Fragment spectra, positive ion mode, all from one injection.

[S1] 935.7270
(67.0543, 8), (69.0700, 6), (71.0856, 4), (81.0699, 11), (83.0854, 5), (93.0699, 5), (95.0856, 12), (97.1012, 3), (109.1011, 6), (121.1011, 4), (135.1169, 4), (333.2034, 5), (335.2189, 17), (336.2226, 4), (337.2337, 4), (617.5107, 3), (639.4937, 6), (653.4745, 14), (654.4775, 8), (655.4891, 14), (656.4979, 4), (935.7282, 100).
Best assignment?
Best ion formula, uncertain: C57H100NaO8+. Observed at 9.9 min.
Peak formulas, by exact mass: 935.7282 C57H100NaO8+ (precursor); 656.4979 C39H69NaO6+•; 655.4891 C39H68NaO6+; 653.4745 C39H66NaO6+; 639.4937 C39H68NaO5+; 617.5107 C37H70NaO5+; 337.2337 C18H34NaO4+; 335.2189 C18H32NaO4+; 333.2034 C18H30NaO4+; 135.1169 C10H15+; 121.1011 C9H13+; 109.1011 C8H13+; 97.1012 C7H13+; 95.0856 C7H11+; 93.0699 C7H9+; 83.0854 C6H11+; 81.0699 C6H9+; 71.0856 C5H11+; 69.0700 C5H9+; 67.0543 C5H7+

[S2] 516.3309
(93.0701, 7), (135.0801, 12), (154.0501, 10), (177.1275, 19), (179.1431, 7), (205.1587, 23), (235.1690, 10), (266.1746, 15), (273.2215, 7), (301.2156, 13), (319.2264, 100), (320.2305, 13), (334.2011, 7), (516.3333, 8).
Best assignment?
Likely formula C30H45NO6 ([M+H]+, ion C30H46NO6+). (p = 0.75). Observed at 9.9 min.
Peak formulas, by exact mass: 516.3333 C30H46NO6+ (precursor); 334.2011 C19H28NO4+; 319.2264 C20H31O3+; 301.2156 C20H29O2+; 273.2215 C19H29O+; 266.1746 C15H24NO3+; 235.1690 C15H23O2+; 205.1587 C14H21O+; 179.1431 C12H19O+; 177.1275 C12H17O+; 154.0501 C7H8NO3+; 135.0801 C9H11O+; 93.0701 C7H9+

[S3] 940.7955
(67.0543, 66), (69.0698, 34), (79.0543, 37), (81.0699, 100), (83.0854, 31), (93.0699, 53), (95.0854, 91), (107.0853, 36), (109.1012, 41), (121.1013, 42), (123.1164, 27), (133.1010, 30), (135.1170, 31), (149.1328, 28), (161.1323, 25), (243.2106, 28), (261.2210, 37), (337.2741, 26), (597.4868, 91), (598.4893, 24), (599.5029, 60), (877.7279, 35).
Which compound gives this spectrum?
Best ion formula, uncertain: C59H106NO7+. The call may need more than this one scan. (p = 0.51). Observed at 9.9 min.
Peak formulas, by exact mass: 877.7279 C57H97O6+ loss of C2H9NO; 599.5029 C39H67O4+; 597.4868 C39H65O4+; 337.2741 C21H37O3+; 261.2210 C18H29O+; 243.2106 C18H27+; 161.1323 C12H17+; 149.1328 C11H17+; 135.1170 C10H15+; 133.1010 C10H13+; 123.1164 C9H15+; 121.1013 C9H13+; 109.1012 C8H13+; 107.0853 C8H11+; 95.0854 C7H11+; 93.0699 C7H9+; 83.0854 C6H11+; 81.0699 C6H9+; 79.0543 C6H7+; 69.0698 C5H9+; 67.0543 C5H7+

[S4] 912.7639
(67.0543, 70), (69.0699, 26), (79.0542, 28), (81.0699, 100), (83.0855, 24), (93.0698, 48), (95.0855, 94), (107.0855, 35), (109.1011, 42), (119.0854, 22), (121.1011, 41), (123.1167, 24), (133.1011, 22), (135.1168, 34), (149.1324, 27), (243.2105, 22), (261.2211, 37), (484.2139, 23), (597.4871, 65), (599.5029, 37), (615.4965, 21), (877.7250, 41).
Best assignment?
Likely formula C57H98O7 ([M+NH4]+, ion C57H102NO7+). (p = 0.91). Observed at 9.9 min.
Peak formulas, by exact mass: 877.7250 C57H97O6+ loss of H2O + NH3; 615.4965 C39H67O5+; 599.5029 C39H67O4+; 597.4871 C39H65O4+; 261.2211 C18H29O+; 243.2105 C18H27+; 149.1324 C11H17+; 135.1168 C10H15+; 133.1011 C10H13+; 123.1167 C9H15+; 121.1011 C9H13+; 119.0854 C9H11+; 109.1011 C8H13+; 107.0855 C8H11+; 95.0855 C7H11+; 93.0698 C7H9+; 83.0855 C6H11+; 81.0699 C6H9+; 79.0542 C6H7+; 69.0699 C5H9+; 67.0543 C5H7+

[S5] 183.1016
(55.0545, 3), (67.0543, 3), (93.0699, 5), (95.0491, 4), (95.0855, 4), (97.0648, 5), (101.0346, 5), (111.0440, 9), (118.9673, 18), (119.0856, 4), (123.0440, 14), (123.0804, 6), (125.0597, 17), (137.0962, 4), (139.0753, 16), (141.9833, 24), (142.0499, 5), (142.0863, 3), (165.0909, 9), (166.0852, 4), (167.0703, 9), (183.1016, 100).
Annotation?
Likely formula C10H14O3 ([M+H]+, ion C10H15O3+). (p = 0.83). Observed at 9.9 min.
Peak formulas, by exact mass: 183.1016 C10H15O3+ (precursor); 167.0703 C9H11O3+ loss of CH4; 165.0909 C10H13O2+ loss of H2O; 139.0753 C8H11O2+ loss of C2H4O; 137.0962 C9H13O+ loss of CH2O2; 125.0597 C7H9O2+ loss of C3H6O; 123.0804 C8H11O+ loss of C2H4O2; 123.0440 C7H7O2+ loss of C3H8O; 119.0856 C9H11+ loss of CH2O2 + H2O; 111.0440 C6H7O2+ loss of C4H8O; 97.0648 C6H9O+ loss of C4H6O2; 95.0855 C7H11+ loss of C3H4O3; 95.0491 C6H7O+ loss of C4H8O2; 93.0699 C7H9+ loss of C3H6O3; 67.0543 C5H7+; 55.0545 C4H7+

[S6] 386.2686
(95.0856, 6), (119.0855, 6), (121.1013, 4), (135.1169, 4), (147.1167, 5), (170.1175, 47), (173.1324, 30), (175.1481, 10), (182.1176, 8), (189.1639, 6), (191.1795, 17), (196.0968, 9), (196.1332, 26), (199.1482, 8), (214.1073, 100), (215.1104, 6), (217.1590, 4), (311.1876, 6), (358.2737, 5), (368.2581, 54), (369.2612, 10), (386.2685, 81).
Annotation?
Likely formula C24H35NO3 ([M+H]+, ion C24H36NO3+). (p = 0.92). Observed at 9.9 min.
Peak formulas, by exact mass: 386.2685 C24H36NO3+ (precursor); 368.2581 C24H34NO2+ loss of H2O; 358.2737 C23H36NO2+ loss of CO; 217.1590 C15H21O+; 199.1482 C15H19+; 196.1332 C11H18NO2+; 196.0968 C10H14NO3+; 191.1795 C14H23+; 189.1639 C14H21+; 182.1176 C10H16NO2+; 175.1481 C13H19+; 173.1324 C13H17+; 170.1175 C9H16NO2+; 147.1167 C11H15+; 135.1169 C10H15+; 121.1013 C9H13+; 119.0855 C9H11+; 95.0856 C7H11+

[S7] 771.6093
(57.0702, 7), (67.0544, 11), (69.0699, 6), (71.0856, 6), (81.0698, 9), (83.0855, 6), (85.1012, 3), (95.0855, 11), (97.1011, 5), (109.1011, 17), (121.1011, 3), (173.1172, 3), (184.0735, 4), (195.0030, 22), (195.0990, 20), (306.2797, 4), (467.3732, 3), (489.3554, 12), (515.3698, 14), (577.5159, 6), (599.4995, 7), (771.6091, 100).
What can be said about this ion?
Best ion formula, uncertain: C46H84NaO7+. (p = 0.52). Observed at 9.9 min.
Peak formulas, by exact mass: 771.6091 C46H84NaO7+ (precursor); 599.4995 C37H68NaO4+; 577.5159 C35H70NaO4+; 515.3698 C30H52NaO5+; 467.3732 C28H51O5+; 195.0990 C9H16NaO3+; 184.0735 C9H12O4+•; 173.1172 C9H17O3+; 121.1011 C9H13+; 109.1011 C8H13+; 97.1011 C7H13+; 95.0855 C7H11+; 85.1012 C6H13+; 83.0855 C6H11+; 81.0698 C6H9+; 71.0856 C5H11+; 69.0699 C5H9+; 67.0544 C5H7+; 57.0702 C4H9+

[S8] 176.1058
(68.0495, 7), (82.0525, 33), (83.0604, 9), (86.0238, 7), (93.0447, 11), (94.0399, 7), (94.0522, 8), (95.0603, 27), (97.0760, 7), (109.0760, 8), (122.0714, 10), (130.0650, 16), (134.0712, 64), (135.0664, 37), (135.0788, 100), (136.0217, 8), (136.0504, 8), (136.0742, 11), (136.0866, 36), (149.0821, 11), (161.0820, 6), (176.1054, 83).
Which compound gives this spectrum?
Precursor loses C2H6O to 130.0650. Low-mass fragments fit 161.0820 C8H9N4+, 149.0821 C7H9N4+, 136.0866 C7H10N3+, 135.0664 C6H7N4+, 134.0712 C7H8N3+, 130.0650 C9H8N+, 122.0714 C6H8N3+, 109.0760 C6H9N2+, 68.0495 C4H6N+. Commonly read as 130.0650 (indole methylene), though other structures fit. Observed at 9.9 min.

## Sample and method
Mass spectrometer: Q Exactive
Study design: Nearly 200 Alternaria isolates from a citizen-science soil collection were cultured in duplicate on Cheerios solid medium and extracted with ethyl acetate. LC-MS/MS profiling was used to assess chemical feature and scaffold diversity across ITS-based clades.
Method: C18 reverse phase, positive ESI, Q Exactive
Run type: blank
Dataset: Chemical and Genetic Fungal Diversity
